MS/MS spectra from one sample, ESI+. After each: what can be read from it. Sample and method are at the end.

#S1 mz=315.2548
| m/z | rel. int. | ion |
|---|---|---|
| 41.038 | 18 | C3H5+ |
| 43.017 | 8 |  |
| 43.054 | 15 | C3H7+ |
| 55.054 | 97 | C4H7+ |
| 57.033 | 14 | C3H5O+ |
| 57.070 | 14 | C4H9+ |
| 59.050 | 9 | C3H7O+ |
| 67.054 | 100 | C5H7+ |
| 69.070 | 47 | C5H9+ |
| 77.039 | 14 | C6H5+ |
| 79.054 | 30 | C6H7+ |
| 81.070 | 74 | C6H9+ |
| 86.094 | 9 |  |
| 91.055 | 25 | C7H7+ |
| 93.070 | 40 | C7H9+ |
| 95.085 | 44 | C7H11+ |
| 100.077 | 11 |  |
| 107.085 | 21 | C8H11+ |
| 109.100 | 17 | C8H13+ |
| 119.085 | 7 | C9H11+ |
| 121.099 | 8 |  |
| 135.119 | 8 |  |
What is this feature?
C18H35O4+; most likely C18H34O4 as [M+H]+. No structure assigned. Class: Fatty Acyls. Estimated probability 0.87. RT = 3.8 min

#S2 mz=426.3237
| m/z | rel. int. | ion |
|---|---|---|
| 213.124 | 2 |  |
| 355.263 | 31 | C24H35O2+ |
| 373.274 | 100 | C24H37O3+ |
| 374.276 | 2 |  |
| 390.175 | 3 |  |
| 391.285 | 13 | C24H39O4+ |
| 408.182 | 2 |  |
| 426.320 | 20 | precursor |
Annotation?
[M+NH4]+ of C24H40O5; probably cholic acid, CC(CCC(=O)O)C1CCC2C3C(O)CC4CC(O)CCC4(C)C3CC(O)C12C or a near isomer. Estimated probability 0.89. RT = 4.4 min.
Structure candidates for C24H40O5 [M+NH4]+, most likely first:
  cholic acid, CC(CCC(=O)O)C1CCC2C3C(O)CC4CC(O)CCC4(C)C3CC(O)C12C: 0.35
  Muricholic acid, CC(CCC(=O)O)C1CCC2C3C(O)C(O)C4CC(O)CCC4(C)C3CCC12C: 0.16
  1,3,12-Trihydroxycholan-24-oic acid, CC(CCC(=O)O)C1CCC2C3CCC4CC(O)CC(O)C4(C)C3CC(O)C12C: 0.05
  avicholic acid, CC(CCC(=O)O)C1C(O)CC2C3C(O)CC4CC(O)CCC4(C)C3CCC21C: 0.04
  6a,12a-Dihydroxylithocholic acid, CC(CCC(=O)O)C1CCC2C3CC(O)C4CC(O)CCC4(C)C3CC(O)C12C: 0.04
  none of these: 0.36

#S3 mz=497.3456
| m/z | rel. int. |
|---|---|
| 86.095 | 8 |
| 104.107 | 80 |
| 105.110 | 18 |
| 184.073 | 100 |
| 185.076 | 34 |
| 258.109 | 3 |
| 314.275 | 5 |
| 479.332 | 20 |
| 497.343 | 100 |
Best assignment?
The ion is C24H51NO7P+. Class: Glycerophospholipids. What was isolated is the M+1 isotope of that ion. Estimated probability 0.98. RT = 7.2 min

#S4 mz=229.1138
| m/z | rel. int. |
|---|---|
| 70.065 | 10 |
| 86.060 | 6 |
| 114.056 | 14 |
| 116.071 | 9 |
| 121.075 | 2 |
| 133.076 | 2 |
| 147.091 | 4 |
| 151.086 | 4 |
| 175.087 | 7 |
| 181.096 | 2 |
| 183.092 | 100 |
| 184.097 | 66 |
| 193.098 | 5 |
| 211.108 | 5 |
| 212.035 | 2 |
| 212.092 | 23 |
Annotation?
Low-mass fragments fit 86.060 C4H8NO+, 70.065 C4H8N+. No confident formula. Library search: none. RT = 9.6 min

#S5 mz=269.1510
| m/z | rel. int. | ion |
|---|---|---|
| 69.070 | 2 |  |
| 84.081 | 100 | C5H10N+ |
| 85.064 | 5 | C5H9O+ |
| 108.043 | 2 |  |
| 130.086 | 21 | C6H12NO2+ |
| 140.071 | 75 | C7H10NO2+ |
| 224.127 | 23 | C12H18NO3+ |
| 269.149 | 18 | precursor |
Identity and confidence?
C13H21N2O4+; most likely C13H20N2O4 as [M+H]+. No structure assigned. Class: Carboxylic acids and derivatives. This scan alone may not settle the call. Estimated probability 0.87. RT = 14.4 min

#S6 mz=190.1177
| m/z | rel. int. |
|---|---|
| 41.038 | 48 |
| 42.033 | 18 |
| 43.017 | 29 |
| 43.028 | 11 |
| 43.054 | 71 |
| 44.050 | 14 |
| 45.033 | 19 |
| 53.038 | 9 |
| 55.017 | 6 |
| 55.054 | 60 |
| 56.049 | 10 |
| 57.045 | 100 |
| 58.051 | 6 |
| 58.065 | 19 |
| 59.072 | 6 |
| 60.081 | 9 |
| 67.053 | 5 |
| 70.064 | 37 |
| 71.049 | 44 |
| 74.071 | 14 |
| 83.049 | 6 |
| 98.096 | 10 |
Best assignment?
Low-mass fragments fit 83.049 C5H7O+, 74.071 C2H8N3+, 71.049 C4H7O+, 60.081 C3H10N+, 58.065 C3H8N+, 57.045 C2H5N2+, 56.049 C3H6N+, 55.054 C4H7+, 45.033 C2H5O+, 44.050 C2H6N+, 43.054 C3H7+. No confident formula. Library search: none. RT = 15.2 min

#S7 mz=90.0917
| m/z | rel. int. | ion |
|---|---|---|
| 43.053 | 3 |  |
| 44.049 | 5 | C2H6N+ |
| 45.033 | 14 | C2H5O+ |
| 55.054 | 43 | C4H7+ |
| 70.064 | 2 |  |
| 72.081 | 100 | C4H10N+ |
| 73.064 | 40 | C4H9O+ |
| 90.091 | 78 | precursor |
Which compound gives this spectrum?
Tentatively Dimethylethanolamine, CN(C)CCO (C4H11NO, [M+H]+). Estimated probability 0.54. RT = 17.8 min.
Structure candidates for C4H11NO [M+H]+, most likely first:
  Dimethylethanolamine, CN(C)CCO: 0.54
  3-aminobutan-2-ol, CC(N)C(C)O: 0.15
  none of these: 0.31

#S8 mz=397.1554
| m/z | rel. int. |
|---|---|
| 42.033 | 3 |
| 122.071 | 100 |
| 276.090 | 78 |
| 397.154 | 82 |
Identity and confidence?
Low-mass fragments fit 122.071 C6H8N3+. Formula candidates: C20H22ClN6O+ (score 0.41, explains 62%); C17H25N4O5S+ (score 0.31, explains 67%). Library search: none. RT = 21.1 min

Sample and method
Source: Mus musculus
MS platform: Agilent 6545 series quadrupole
Run details: strain: C57BL/6; mouse group: B; time: day 0; material: feces; treatment: naive, no treatment
Study: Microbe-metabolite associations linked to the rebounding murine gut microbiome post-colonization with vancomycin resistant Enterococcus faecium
